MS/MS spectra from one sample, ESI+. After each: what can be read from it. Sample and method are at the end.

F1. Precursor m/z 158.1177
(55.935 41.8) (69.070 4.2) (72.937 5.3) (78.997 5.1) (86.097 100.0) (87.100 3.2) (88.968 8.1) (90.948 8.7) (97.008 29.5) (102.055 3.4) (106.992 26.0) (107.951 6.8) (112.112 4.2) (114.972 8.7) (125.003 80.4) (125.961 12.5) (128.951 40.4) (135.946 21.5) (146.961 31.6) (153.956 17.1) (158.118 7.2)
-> Ion formula C8H16NO2+; adduct and structure open. Possibly formed in the source. Much of the strong signal is not assigned to this ion. Elutes at 2.5 min.

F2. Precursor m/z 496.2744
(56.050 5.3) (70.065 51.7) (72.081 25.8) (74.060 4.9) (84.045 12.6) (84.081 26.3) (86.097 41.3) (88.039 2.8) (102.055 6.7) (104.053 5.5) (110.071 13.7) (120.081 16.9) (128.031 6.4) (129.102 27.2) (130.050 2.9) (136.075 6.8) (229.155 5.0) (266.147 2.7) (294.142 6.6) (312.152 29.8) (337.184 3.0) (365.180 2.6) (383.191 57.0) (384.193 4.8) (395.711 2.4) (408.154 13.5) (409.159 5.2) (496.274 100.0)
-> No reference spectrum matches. No confident formula. Small ions: 136.075 C8H10NO+, 130.050 C5H8NO3+, 129.102 C6H13N2O+, 120.081 C8H10N+, 110.071 C5H8N3+, 102.055 C4H8NO2+, 86.097 C5H12N+, 84.081 C5H10N+, 84.045 C4H6NO+, 74.060 C3H8NO+, 72.081 C4H10N+, 70.065 C4H8N+, 56.050 C3H6N+. Elutes at 2.7 min.

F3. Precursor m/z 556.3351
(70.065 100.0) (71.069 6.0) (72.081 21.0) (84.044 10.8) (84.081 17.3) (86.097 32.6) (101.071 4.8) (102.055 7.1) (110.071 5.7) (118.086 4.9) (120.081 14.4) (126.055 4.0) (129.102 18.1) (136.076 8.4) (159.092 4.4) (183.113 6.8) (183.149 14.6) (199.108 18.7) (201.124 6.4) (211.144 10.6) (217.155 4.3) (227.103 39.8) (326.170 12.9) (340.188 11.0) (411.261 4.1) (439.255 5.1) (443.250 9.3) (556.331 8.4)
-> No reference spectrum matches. No confident formula. Small ions: 136.076 C8H10NO+, 129.102 C6H13N2O+, 120.081 C8H10N+, 110.071 C5H8N3+, 102.055 C4H8NO2+, 86.097 C5H12N+, 84.081 C5H10N+, 84.044 C4H6NO+, 72.081 C4H10N+, 70.065 C4H8N+. Elutes at 2.9 min.

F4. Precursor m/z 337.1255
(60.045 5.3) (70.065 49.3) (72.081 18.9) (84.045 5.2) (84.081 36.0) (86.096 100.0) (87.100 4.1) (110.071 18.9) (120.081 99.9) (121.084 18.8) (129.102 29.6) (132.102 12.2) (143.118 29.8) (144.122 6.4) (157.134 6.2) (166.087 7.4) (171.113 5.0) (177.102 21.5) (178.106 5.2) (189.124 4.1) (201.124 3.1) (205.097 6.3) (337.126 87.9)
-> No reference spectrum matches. Formula candidates: C13H17N6O5+ (score 0.38, explains 92%). Small ions: 143.118 C7H15N2O+, 132.102 C6H14NO2+, 129.102 C6H13N2O+, 120.081 C8H10N+, 110.071 C5H8N3+, 86.096 C5H12N+, 84.081 C5H10N+, 84.045 C4H6NO+, 72.081 C4H10N+, 70.065 C4H8N+. Elutes at 3.0 min.

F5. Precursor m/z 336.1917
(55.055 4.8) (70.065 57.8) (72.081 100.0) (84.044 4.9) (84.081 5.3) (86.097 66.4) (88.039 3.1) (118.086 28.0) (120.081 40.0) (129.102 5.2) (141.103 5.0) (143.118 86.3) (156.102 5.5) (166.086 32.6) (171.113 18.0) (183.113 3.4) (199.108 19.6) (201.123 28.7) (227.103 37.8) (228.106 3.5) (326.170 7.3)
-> [M+H]+ of C17H25N3O4; a weak lead is Ala-Val-Phe, CC(N)C(=O)NC(C(=O)NC(Cc1ccccc1)C(=O)O)C(C)C or something close to it. Elutes at 3.0 min.
Peak assignments: m/z 227.103 C10H15N2O4+; m/z 201.123 C9H17N2O3+; m/z 199.108 C9H15N2O3+; m/z 171.113 C8H15N2O2+; m/z 166.086 C9H12NO2+; m/z 156.102 C8H14NO2+; m/z 143.118 C7H15N2O+; m/z 141.103 C7H13N2O+; m/z 129.102 C6H13N2O+; m/z 120.081 C8H10N+; m/z 118.086 C5H12NO2+; m/z 86.097 C5H12N+; m/z 84.081 C5H10N+; m/z 84.044 C4H6NO+; m/z 72.081 C4H10N+; m/z 70.065 C4H8N+; m/z 55.055 C4H7+
Chance of each structure for C17H25N3O4 [M+H]+: Ala-Val-Phe, CC(N)C(=O)NC(C(=O)NC(Cc1ccccc1)C(=O)O)C(C)C (0.25); Val-Ala-Phe, CC(NC(=O)C(N)C(C)C)C(=O)NC(Cc1ccccc1)C(=O)O (0.07); something else (0.68)

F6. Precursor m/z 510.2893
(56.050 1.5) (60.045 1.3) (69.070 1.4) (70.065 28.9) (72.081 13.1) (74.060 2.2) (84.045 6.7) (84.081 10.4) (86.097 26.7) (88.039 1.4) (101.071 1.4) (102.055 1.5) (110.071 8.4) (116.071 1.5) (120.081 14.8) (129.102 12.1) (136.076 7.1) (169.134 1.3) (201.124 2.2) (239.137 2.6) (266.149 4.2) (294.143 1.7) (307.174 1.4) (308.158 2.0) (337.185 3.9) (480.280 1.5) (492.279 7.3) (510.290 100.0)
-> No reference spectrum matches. Formula candidates: C22H41N5NaO7+ (score 0.35, explains 100%). Losses from the precursor: H2O to 492.279. Small ions: 136.076 C8H10NO+, 129.102 C6H13N2O+, 120.081 C8H10N+, 116.071 C5H10NO2+, 110.071 C5H8N3+, 102.055 C4H8NO2+, 86.097 C5H12N+, 84.081 C5H10N+, 84.045 C4H6NO+, 74.060 C3H8NO+, 72.081 C4H10N+, 70.065 C4H8N+, 56.050 C3H6N+. Elutes at 3.2 min.

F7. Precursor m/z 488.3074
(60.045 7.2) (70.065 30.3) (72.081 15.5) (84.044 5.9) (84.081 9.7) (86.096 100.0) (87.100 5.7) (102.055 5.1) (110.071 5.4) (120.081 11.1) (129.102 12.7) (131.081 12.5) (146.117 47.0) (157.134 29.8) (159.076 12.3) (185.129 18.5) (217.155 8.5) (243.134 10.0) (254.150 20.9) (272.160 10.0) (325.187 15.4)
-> Tentative composition C22H42N5O7+. Elutes at 3.2 min.
Peak assignments: m/z 325.187 C15H25N4O4+; m/z 272.160 C12H22N3O4+; m/z 254.150 C12H20N3O3+; m/z 243.134 C11H19N2O4+; m/z 217.155 C10H21N2O3+; m/z 185.129 C9H17N2O2+; m/z 159.076 C6H11N2O3+; m/z 157.134 C8H17N2O+; m/z 146.117 C7H16NO2+; m/z 131.081 C5H11N2O2+; m/z 129.102 C6H13N2O+; m/z 120.081 C8H10N+; m/z 110.071 C5H8N3+; m/z 102.055 C4H8NO2+; m/z 86.096 C5H12N+; m/z 84.081 C5H10N+; m/z 84.044 C4H6NO+; m/z 72.081 C4H10N+; m/z 70.065 C4H8N+; m/z 60.045 C2H6NO+

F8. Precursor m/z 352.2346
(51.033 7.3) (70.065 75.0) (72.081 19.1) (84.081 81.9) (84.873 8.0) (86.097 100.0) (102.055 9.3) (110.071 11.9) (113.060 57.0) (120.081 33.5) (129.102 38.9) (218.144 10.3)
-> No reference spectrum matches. Formula candidates: C17H30N5O3+ (score 0.34, explains 87%). Small ions: 129.102 C6H13N2O+, 120.081 C8H10N+, 113.060 C6H9O2+, 110.071 C5H8N3+, 102.055 C4H8NO2+, 86.097 C5H12N+, 84.081 C5H10N+, 72.081 C4H10N+, 70.065 C4H8N+. Elutes at 3.3 min.

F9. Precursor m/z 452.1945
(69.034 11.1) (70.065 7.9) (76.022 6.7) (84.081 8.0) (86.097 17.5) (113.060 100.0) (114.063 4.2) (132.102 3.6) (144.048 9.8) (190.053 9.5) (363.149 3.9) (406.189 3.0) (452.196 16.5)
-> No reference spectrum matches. Formula candidates: C19H34NO9S+ (score 0.59, explains 93%). Under C19H34NO9S+: fragments: 190.053 C7H12NO3S+, 144.048 C6H10NOS+, 113.060 C6H9O2+, 86.097 C5H12N+, 84.081 C5H10N+, 76.022 C2H6NS+, 70.065 C4H8N+, 69.034 C4H5O+. Elutes at 3.3 min.

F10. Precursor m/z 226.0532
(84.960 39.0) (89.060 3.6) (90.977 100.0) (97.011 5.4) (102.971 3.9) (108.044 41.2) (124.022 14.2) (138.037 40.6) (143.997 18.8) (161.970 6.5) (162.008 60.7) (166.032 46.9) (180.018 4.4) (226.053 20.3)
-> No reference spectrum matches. No confident formula. Losses from the precursor: C2H4O2 to 166.032. Small ions: 108.044 C6H6NO+. Elutes at 3.4 min.

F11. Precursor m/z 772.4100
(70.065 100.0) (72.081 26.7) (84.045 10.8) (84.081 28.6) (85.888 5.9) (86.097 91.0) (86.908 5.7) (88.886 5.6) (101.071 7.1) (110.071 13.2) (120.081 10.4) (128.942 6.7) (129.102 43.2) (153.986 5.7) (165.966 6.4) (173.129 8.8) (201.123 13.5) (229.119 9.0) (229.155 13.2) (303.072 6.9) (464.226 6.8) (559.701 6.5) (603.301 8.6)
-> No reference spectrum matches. No confident formula. Small ions: 173.129 C8H17N2O2+, 129.102 C6H13N2O+, 120.081 C8H10N+, 110.071 C5H8N3+, 101.071 C4H9N2O+, 86.097 C5H12N+, 84.081 C5H10N+, 84.045 C4H6NO+, 72.081 C4H10N+, 70.065 C4H8N+. Elutes at 3.5 min.

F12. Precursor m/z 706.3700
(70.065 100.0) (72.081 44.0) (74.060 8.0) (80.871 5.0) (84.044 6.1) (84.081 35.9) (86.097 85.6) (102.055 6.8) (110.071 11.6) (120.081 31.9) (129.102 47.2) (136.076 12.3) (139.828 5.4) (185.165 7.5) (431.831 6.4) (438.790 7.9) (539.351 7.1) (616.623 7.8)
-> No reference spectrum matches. Formula candidates: C39H52N3O9+ (score 0.10, explains 84%). Small ions: 136.076 C8H10NO+, 129.102 C6H13N2O+, 120.081 C8H10N+, 110.071 C5H8N3+, 102.055 C4H8NO2+, 86.097 C5H12N+, 84.081 C5H10N+, 84.044 C4H6NO+, 74.060 C3H8NO+, 72.081 C4H10N+, 70.065 C4H8N+. Elutes at 3.6 min.

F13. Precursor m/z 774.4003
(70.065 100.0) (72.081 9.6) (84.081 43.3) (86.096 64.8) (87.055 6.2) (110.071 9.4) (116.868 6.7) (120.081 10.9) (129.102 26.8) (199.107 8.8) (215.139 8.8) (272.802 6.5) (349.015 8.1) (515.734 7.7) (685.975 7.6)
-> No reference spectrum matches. No confident formula. Small ions: 129.102 C6H13N2O+, 120.081 C8H10N+, 110.071 C5H8N3+, 87.055 C3H7N2O+, 86.096 C5H12N+, 84.081 C5H10N+, 72.081 C4H10N+, 70.065 C4H8N+. Elutes at 3.6 min.

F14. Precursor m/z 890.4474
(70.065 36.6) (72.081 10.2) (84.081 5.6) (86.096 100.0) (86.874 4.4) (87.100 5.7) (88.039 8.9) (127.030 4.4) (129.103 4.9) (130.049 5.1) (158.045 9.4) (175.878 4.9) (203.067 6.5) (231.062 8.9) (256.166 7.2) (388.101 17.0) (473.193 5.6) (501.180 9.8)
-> Tentative composition C37H64N9O16+. Elutes at 3.7 min.
Peak assignments: m/z 501.180 C15H29N6O13+; m/z 256.166 C12H22N3O3+; m/z 158.045 C6H8NO4+; m/z 130.049 C5H8NO3+; m/z 129.103 C6H13N2O+; m/z 88.039 C3H6NO2+; m/z 86.096 C5H12N+; m/z 84.081 C5H10N+; m/z 72.081 C4H10N+; m/z 70.065 C4H8N+

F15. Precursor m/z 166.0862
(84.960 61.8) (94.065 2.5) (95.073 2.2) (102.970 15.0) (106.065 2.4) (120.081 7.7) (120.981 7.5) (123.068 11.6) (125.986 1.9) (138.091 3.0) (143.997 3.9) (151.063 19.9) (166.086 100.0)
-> Likely formula C9H11NO2 ([M+H]+, ion C9H12NO2+). Elutes at 3.9 min.

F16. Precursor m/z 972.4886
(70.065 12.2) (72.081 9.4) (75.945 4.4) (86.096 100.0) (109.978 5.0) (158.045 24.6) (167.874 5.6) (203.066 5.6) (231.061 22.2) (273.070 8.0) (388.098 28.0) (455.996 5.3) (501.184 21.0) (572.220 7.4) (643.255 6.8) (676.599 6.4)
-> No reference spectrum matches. No confident formula. Small ions: 158.045 C6H8NO4+, 86.096 C5H12N+, 72.081 C4H10N+, 70.065 C4H8N+. Elutes at 3.9 min.

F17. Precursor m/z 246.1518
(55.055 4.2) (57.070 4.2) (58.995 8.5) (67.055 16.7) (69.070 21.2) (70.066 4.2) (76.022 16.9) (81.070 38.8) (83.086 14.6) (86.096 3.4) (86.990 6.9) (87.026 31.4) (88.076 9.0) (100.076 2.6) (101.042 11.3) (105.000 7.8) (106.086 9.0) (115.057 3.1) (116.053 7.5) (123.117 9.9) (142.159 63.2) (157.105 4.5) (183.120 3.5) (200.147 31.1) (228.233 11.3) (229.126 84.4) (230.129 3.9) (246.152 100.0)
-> Tentatively 2-octyl-1,3-thiazolidine-4-carboxylic acid, CCCCCCCCC1NC(C(=O)O)CS1 (C12H23NO2S, [M+H]+). Elutes at 4.4 min.
Peak assignments: m/z 246.152 precursor; m/z 229.126 C12H21O2S+ (loss of NH3); m/z 200.147 C11H22NS+ (loss of CH2O2); m/z 183.120 C11H19S+ (loss of CH5NO2); m/z 157.105 C9H17S+ (loss of C3H7NO2); m/z 142.159 C9H20N+; m/z 123.117 C9H15+; m/z 116.053 C5H10NS+; m/z 106.086 C4H12NO2+; m/z 105.000 C3H5O2S+; m/z 101.042 C5H9S+; m/z 88.076 C4H10NO+; m/z 87.026 C4H7S+; m/z 86.990 C3H3OS+; m/z 86.096 C5H12N+; m/z 83.086 C6H11+; m/z 81.070 C6H9+; m/z 76.022 C2H6NS+; m/z 70.066 C4H8N+; m/z 69.070 C5H9+; m/z 67.055 C5H7+; m/z 58.995 C2H3S+; m/z 57.070 C4H9+; m/z 55.055 C4H7+
Chance of each structure for C12H23NO2S [M+H]+: 2-octyl-1,3-thiazolidine-4-carboxylic acid, CCCCCCCCC1NC(C(=O)O)CS1 (0.70); something else (0.30)

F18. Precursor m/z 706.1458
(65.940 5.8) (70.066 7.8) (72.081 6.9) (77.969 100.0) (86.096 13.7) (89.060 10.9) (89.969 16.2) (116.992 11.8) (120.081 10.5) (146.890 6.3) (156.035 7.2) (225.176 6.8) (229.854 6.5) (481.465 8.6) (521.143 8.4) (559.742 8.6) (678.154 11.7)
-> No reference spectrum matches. No confident formula. Small ions: 120.081 C8H10N+, 89.060 C4H9O2+, 86.096 C5H12N+, 72.081 C4H10N+, 70.066 C4H8N+. Elutes at 5.3 min.

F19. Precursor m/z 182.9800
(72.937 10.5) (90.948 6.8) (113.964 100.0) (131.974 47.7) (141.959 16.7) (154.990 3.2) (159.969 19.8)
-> Likely inorganic or metal-containing ion. Elutes at 5.9 min.

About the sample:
Organism: Homo sapiens
MS platform: Q Exactive
Preparation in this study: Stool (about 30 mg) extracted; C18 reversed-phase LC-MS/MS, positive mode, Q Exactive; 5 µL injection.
Material: feces
Clinical group: inflammatory bowel disease
Method: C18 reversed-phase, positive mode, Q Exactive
Dataset: SEED - Hyperbaric
Repository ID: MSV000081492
